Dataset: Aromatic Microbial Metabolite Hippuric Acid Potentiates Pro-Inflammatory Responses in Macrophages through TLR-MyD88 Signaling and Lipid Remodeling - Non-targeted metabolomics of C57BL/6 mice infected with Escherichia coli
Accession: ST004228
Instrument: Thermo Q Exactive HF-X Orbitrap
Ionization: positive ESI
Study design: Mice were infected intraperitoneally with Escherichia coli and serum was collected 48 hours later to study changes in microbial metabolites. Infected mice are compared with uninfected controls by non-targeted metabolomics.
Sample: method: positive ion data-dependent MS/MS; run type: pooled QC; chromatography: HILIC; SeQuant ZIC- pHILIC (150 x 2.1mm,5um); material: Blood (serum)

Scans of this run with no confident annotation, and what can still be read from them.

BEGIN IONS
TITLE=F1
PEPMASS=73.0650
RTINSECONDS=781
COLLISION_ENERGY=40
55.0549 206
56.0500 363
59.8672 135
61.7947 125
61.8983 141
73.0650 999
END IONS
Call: Likely formula C4H8O ([M+H]+, ion C4H9O+).

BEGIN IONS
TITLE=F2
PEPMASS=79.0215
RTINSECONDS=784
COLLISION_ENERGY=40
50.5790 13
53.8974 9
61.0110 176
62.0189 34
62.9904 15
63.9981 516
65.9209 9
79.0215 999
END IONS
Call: Likely Dimethyl sulfoxide, C[S+](C)[O-] (C2H6OS, [M+H]+). This scan alone may not settle the call. Estimated probability 0.84.
Possible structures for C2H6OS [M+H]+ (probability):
84% Dimethyl sulfoxide, C[S+](C)[O-]
16% not listed
Peak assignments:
79.0215 = C2H7OS+ (precursor)
61.0110 = C2H5S+ loss of H2O

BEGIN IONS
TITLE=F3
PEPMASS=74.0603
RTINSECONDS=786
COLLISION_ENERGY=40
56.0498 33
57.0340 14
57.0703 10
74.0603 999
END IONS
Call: Likely formula C3H7NO ([M+H]+, ion C3H8NO+). Estimated probability 0.92. The spectrum may be mixed.
Possible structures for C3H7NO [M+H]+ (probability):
36% Aminoacetone, CC(=O)CN
64% not listed
Peak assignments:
74.0603 = C3H8NO+ (precursor)
57.0340 = C3H5O+ loss of NH3
56.0498 = C3H6N+ loss of H2O

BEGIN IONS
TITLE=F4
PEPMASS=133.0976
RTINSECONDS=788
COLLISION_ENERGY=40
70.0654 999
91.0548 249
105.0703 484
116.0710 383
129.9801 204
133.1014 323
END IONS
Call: Likely formula C5H12N2O2 ([M+H]+, ion C5H13N2O2+). Class: Carboxylic acids and derivatives. Estimated probability 0.90.
Possible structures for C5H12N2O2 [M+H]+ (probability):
24% 2-(1-aminoethylamino)propanoic acid, CC(N)NC(C)C(=O)O
21% 2-(2-aminoethylamino)propanoic acid, CC(NCCN)C(=O)O
5% Ornithine, NCCCC(N)C(=O)O
50% not listed
Peak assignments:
116.0710 = C5H10NO2+ loss of NH3
70.0654 = C4H8N+ loss of CH5NO2

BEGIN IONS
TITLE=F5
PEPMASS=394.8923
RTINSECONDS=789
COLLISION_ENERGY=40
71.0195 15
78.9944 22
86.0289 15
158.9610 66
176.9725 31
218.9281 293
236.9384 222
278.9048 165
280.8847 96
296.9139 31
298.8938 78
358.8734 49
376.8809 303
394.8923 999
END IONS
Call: Reads as inorganic or metal-containing ion. Estimated probability 0.80.

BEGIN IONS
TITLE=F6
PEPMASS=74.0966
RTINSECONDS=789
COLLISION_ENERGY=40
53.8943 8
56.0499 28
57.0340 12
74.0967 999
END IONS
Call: Ion formula C4H12N+; adduct and structure open.

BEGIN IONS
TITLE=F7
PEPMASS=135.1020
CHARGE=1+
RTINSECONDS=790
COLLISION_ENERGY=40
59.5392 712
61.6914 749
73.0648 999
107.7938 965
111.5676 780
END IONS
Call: Ion formula C6H15O3+; adduct and structure open. Another ion of the same compound would help confirm this. Some main peaks are unassigned, so the spectrum may be mixed.

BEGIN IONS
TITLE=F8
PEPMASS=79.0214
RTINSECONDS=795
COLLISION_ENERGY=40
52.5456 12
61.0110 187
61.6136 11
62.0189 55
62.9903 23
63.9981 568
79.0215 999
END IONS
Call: [M+H]+ of C2H6OS; probably Dimethyl sulfoxide, C[S+](C)[O-] or a near isomer. Estimated probability 0.87.
Possible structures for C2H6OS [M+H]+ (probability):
45% Dimethyl sulfoxide, C[S+](C)[O-]
55% not listed
Peak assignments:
79.0215 = C2H7OS+ (precursor)
61.0110 = C2H5S+ loss of H2O

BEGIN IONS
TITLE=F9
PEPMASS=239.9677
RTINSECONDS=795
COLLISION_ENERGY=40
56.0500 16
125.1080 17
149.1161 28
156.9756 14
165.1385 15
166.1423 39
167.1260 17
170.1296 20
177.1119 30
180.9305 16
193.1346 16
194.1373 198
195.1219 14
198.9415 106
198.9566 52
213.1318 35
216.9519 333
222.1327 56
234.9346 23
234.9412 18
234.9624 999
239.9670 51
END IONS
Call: Reads as inorganic or metal-containing ion. Estimated probability 0.80. The spectrum may be mixed.

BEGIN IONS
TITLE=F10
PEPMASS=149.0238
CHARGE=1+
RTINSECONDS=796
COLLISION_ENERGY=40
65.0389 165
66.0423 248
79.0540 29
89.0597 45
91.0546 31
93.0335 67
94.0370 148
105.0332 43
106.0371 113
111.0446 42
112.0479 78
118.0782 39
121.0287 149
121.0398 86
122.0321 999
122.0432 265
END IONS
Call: Best ion formula, uncertain: C8H5O3+. Some main peaks are unassigned, so the spectrum may be mixed.

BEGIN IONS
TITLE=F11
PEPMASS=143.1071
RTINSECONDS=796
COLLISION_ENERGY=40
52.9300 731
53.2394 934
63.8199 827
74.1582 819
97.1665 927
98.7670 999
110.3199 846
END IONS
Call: Best ion formula, uncertain: C8H15O2+. This scan alone may not settle the call. Some main peaks are unassigned, so the spectrum may be mixed.

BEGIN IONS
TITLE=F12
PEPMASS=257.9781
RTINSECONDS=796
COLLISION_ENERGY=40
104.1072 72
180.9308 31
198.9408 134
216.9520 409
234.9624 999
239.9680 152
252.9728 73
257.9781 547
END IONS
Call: Reads as inorganic or metal-containing ion. Estimated probability 0.80.

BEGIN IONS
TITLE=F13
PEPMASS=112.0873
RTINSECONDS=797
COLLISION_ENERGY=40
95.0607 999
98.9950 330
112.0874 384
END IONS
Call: Likely formula C5H9N3 ([M+H]+, ion C5H10N3+). This scan alone may not settle the call. Estimated probability 0.76.
Possible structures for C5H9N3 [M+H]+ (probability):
30% Betazole, NCCc1ccn[nH]1
70% not listed
Peak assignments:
112.0874 = C5H10N3+ (precursor)
95.0607 = C5H7N2+ loss of NH3

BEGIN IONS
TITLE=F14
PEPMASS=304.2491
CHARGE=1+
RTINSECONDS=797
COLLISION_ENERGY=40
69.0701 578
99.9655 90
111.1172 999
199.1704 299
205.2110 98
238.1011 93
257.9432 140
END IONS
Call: [M+NH4]+ of C16H30O4; probably 2,2,4-Trimethyl-1,3-pentadienol diisobutyrate, CC(C)C(=O)OCC(C)(C)C(OC(=O)C(C)C)C(C)C or a near isomer. Class: Carboxylic acids and derivatives. Estimated probability 0.80.
Possible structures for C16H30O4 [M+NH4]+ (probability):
44% 2,2,4-Trimethyl-1,3-pentadienol diisobutyrate, CC(C)C(=O)OCC(C)(C)C(OC(=O)C(C)C)C(C)C
56% not listed
Peak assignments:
199.1704 = C12H23O2+
111.1172 = C8H15+
69.0701 = C5H9+

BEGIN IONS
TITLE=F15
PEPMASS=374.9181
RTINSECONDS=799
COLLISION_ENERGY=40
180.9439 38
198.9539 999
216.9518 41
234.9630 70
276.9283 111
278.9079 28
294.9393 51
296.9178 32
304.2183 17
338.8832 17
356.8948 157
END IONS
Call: Reads as inorganic or metal-containing ion. Estimated probability 0.80.
